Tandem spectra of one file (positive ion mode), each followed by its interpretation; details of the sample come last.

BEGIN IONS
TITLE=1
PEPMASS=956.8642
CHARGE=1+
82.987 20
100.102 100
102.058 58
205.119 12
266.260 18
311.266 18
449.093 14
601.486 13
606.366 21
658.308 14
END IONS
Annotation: Tentative composition C61H114NO6+. Some main peaks are unassigned, so the spectrum may be mixed. It comes off at 2580 s.

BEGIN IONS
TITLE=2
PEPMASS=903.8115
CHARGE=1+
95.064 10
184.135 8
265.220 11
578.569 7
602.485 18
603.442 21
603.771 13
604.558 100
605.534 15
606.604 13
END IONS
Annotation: Tentative composition C56H107N2O6+. Another ion of the same compound would help confirm this. It comes off at 2584 s.

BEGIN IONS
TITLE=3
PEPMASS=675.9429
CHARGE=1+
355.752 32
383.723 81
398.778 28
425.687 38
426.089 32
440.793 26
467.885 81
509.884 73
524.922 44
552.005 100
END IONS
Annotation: Likely inorganic or metal-containing ion. (p = 0.65). It comes off at 2583 s.

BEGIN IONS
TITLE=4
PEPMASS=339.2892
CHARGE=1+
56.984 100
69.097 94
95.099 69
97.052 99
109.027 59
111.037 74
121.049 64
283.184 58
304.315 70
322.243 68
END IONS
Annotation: Tentative composition C21H39O3+. This scan alone may not settle the call. Some main peaks are unassigned, so the spectrum may be mixed. It comes off at 2584 s.

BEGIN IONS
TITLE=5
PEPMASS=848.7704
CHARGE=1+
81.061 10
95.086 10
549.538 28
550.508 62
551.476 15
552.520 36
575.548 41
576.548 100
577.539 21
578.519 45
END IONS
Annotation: Tentative composition C53H102NO6+. It comes off at 2582 s.

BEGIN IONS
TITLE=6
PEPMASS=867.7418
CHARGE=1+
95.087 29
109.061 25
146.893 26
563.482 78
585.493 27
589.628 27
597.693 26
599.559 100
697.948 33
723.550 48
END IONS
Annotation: Tentative composition C54H100NaO6+. Another ion of the same compound would help confirm this. It comes off at 2585 s.

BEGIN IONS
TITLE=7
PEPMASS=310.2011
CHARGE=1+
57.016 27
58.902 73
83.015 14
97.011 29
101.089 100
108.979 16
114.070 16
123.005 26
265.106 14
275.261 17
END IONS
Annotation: Tentative composition C17H28NO4+. Some main peaks are unassigned, so the spectrum may be mixed. It comes off at 2587 s.

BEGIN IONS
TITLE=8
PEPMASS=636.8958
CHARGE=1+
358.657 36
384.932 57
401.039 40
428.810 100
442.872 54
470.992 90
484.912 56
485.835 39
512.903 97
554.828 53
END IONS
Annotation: Likely inorganic or metal-containing ion. (p = 0.65). It comes off at 2585 s.

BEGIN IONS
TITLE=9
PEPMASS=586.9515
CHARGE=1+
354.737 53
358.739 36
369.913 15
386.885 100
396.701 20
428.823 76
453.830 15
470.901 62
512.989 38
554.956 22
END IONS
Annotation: Likely inorganic or metal-containing ion. (p = 0.65). It comes off at 2583 s.

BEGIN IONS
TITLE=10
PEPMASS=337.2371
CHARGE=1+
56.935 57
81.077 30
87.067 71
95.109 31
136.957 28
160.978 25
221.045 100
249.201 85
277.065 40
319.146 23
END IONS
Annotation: Tentative composition C20H33O4+. Some main peaks are unassigned, so the spectrum may be mixed. It comes off at 2587 s.

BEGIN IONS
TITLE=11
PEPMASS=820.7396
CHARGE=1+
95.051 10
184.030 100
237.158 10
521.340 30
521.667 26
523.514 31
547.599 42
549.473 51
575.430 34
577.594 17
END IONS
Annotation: Tentative composition C51H98NO6+. It comes off at 2581 s.

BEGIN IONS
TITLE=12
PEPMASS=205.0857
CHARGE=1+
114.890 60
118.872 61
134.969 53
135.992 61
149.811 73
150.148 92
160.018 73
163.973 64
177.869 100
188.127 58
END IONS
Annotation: No formula scored well. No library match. It comes off at 2580 s.

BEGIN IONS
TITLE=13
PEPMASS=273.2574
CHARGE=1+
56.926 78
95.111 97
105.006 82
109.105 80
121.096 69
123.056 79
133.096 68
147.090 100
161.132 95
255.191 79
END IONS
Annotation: No formula scored well. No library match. It comes off at 2587 s.

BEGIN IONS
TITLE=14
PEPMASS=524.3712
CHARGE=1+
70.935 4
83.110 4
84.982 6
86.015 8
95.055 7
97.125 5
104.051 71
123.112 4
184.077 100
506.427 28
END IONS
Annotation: Ion formula C26H55NO7P+; adduct and structure open. It comes off at 2583 s.

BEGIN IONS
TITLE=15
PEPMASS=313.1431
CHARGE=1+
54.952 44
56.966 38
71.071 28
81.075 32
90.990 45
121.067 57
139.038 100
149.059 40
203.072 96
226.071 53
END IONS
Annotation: Tentative composition C19H21O4+. Some main peaks are unassigned, so the spectrum may be mixed. It comes off at 2585 s.

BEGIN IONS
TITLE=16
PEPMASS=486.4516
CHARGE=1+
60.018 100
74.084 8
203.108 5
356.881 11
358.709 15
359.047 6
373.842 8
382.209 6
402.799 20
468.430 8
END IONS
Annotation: Tentative composition C29H60NO4+. Some main peaks are unassigned, so the spectrum may be mixed. It comes off at 2584 s.

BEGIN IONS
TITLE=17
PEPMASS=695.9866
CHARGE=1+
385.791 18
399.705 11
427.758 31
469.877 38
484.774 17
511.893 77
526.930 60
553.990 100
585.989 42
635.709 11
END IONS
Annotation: Likely inorganic or metal-containing ion. (p = 0.65). It comes off at 2585 s.

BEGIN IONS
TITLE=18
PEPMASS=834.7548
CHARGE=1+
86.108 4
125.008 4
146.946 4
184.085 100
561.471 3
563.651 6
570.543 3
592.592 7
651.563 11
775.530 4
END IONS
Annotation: Tentative composition C52H100NO6+. Some main peaks are unassigned, so the spectrum may be mixed. It comes off at 2585 s.

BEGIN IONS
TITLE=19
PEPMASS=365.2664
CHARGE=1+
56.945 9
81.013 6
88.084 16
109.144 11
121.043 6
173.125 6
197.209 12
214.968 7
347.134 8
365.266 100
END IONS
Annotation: No formula scored well. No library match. It comes off at 2583 s.

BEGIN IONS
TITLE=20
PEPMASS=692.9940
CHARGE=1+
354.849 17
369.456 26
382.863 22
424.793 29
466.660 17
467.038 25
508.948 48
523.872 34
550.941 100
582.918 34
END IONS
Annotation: Likely inorganic or metal-containing ion. (p = 0.65). It comes off at 2587 s.

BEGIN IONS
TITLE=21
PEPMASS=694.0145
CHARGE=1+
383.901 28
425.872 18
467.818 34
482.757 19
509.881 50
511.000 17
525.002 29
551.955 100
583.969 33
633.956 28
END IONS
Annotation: Likely inorganic or metal-containing ion. (p = 0.65). It comes off at 2582 s.

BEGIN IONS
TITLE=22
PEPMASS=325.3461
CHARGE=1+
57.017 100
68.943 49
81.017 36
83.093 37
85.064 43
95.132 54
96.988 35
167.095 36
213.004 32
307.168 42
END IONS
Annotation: No formula scored well. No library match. It comes off at 2586 s.

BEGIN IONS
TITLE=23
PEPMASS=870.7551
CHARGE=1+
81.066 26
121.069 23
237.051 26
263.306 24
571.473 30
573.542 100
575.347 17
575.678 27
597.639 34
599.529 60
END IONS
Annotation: Tentative composition C55H100NO6+. It comes off at 2585 s.

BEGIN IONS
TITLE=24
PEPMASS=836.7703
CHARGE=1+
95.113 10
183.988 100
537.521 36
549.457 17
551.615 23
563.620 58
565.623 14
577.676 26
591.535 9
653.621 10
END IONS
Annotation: Tentative composition C52H102NO6+. It comes off at 2585 s.

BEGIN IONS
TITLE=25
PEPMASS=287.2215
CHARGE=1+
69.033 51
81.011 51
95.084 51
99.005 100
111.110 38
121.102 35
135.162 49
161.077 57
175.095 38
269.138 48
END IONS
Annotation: Tentative composition C16H31O4+. Some main peaks are unassigned, so the spectrum may be mixed. It comes off at 2583 s.

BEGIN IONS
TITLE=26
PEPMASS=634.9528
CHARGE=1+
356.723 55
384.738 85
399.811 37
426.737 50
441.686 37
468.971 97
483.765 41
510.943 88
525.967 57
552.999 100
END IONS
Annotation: Likely inorganic or metal-containing ion. (p = 0.65). It comes off at 2585 s.

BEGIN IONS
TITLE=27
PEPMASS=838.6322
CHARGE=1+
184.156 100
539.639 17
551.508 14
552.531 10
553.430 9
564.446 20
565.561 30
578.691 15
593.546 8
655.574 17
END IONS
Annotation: Tentative composition C48H89NO8P+. It comes off at 2581 s.

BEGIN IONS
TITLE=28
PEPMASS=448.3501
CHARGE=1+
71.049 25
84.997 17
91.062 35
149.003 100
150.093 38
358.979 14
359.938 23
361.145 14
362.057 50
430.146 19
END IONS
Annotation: No formula scored well. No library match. It comes off at 2586 s.

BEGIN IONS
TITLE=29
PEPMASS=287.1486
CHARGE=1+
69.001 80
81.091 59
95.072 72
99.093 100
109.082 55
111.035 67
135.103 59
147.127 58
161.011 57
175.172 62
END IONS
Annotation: No formula scored well. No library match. It comes off at 2584 s.

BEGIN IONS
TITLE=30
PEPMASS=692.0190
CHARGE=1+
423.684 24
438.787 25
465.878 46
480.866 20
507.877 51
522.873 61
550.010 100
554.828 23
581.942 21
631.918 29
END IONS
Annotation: Likely inorganic or metal-containing ion. (p = 0.65). It comes off at 2585 s.

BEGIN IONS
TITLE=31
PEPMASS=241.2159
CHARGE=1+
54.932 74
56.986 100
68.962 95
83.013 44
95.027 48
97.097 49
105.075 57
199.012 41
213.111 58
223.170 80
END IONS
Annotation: Tentative composition C15H29O2+. This scan alone may not settle the call. Some main peaks are unassigned, so the spectrum may be mixed. It comes off at 2581 s.

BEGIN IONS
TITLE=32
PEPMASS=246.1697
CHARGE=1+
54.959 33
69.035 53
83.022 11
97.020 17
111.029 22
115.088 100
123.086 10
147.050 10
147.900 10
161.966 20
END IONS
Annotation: Tentative composition C12H24NO4+. Some main peaks are unassigned, so the spectrum may be mixed. It comes off at 2584 s.

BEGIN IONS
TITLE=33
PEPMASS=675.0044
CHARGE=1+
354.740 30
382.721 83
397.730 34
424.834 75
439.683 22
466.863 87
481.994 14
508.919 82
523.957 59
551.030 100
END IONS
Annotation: Likely inorganic or metal-containing ion. (p = 0.65). It comes off at 2585 s.

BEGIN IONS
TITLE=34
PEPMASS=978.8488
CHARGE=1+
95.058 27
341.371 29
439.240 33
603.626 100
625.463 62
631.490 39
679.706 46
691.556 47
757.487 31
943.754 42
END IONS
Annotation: Tentative composition C63H112NO6+. Some main peaks are unassigned, so the spectrum may be mixed. It comes off at 2584 s.

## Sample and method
Organism or sample type: Homo sapiens
Acquired on: Orbitrap Eclipse
Preparation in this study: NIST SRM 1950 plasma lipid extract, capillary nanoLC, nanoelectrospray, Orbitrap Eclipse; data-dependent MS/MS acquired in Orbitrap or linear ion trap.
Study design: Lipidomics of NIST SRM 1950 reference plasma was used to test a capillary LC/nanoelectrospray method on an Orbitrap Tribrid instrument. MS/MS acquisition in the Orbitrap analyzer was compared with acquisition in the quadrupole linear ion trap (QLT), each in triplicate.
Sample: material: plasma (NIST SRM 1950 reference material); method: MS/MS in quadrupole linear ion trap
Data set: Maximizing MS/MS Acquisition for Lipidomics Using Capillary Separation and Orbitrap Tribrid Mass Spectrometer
